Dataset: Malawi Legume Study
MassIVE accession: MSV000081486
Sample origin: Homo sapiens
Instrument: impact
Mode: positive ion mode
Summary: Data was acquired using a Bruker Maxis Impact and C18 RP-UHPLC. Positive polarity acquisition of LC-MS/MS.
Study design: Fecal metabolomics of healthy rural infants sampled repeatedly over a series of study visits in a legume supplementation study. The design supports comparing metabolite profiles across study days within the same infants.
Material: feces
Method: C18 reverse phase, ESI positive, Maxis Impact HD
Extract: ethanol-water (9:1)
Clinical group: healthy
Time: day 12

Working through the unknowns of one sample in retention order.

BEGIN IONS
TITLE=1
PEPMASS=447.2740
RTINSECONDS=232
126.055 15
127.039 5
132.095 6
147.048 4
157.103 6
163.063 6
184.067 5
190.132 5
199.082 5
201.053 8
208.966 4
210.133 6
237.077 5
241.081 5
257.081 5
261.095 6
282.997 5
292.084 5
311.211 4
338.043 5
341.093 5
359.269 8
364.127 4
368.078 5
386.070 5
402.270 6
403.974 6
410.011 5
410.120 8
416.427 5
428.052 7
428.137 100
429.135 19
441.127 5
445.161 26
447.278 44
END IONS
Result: Tentative composition C26H39O6+. Another ion of the same compound would help confirm this. Some main peaks are unassigned, so the spectrum may be mixed.

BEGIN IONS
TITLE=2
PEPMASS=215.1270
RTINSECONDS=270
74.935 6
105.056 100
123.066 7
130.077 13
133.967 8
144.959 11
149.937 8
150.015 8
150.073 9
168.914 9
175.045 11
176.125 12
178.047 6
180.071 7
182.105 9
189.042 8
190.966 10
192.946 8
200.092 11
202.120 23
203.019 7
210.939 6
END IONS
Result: Ranked ion formulas (unconfirmed): C11H19O4+ (score 0.08, explains 30%).

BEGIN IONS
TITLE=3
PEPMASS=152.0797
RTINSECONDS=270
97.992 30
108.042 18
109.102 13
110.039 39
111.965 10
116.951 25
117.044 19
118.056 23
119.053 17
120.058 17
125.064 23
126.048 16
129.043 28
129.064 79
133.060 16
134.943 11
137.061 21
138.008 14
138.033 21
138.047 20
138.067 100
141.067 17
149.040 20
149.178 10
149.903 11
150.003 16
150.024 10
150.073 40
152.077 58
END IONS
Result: Unknown.

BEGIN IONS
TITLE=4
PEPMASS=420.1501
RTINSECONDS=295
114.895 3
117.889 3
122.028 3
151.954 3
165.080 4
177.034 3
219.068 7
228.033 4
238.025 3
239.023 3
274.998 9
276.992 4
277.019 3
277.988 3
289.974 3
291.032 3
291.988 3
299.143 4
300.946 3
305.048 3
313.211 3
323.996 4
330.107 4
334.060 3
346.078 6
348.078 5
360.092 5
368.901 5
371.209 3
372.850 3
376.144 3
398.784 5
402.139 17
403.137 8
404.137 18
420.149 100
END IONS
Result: Tentative composition C23H28Cl2NO2+. A better scan would help confirm this.

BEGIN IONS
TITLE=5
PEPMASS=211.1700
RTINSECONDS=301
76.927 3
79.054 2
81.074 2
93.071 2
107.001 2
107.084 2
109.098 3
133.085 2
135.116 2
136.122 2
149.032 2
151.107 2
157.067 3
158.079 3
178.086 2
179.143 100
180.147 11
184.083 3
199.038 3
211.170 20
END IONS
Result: Ion C13H23O2+, likely [M+H]+ of C13H22O2; structure open. (p = 0.76).
Fragment ions: 179.143 = C12H19O+ (CH4O lost); 211.170 = precursor

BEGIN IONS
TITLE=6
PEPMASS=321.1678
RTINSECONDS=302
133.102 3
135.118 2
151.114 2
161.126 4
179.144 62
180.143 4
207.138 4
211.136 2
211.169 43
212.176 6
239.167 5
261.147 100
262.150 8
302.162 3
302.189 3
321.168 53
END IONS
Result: Neutral losses: C2H4O2 to 261.147. Ranked ion formulas (unconfirmed): C18H25O5+ (score 0.12, explains 59%).

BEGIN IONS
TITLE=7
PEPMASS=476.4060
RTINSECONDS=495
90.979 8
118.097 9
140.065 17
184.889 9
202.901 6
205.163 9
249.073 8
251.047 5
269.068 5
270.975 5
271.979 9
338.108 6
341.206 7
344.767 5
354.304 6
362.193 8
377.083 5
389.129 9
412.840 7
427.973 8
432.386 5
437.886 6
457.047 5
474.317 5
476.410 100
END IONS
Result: Tentative composition C28H55NNaO3+. Another ion of the same compound would help confirm this.

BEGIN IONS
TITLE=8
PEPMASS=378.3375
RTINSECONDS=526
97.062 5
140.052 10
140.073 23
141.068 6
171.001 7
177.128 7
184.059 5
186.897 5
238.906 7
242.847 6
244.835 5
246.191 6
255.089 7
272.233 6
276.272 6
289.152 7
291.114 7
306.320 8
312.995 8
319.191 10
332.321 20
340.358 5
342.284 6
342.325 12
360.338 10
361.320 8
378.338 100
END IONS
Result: Ion formula C24H44NO2+; adduct and structure open. A better scan would help confirm this.
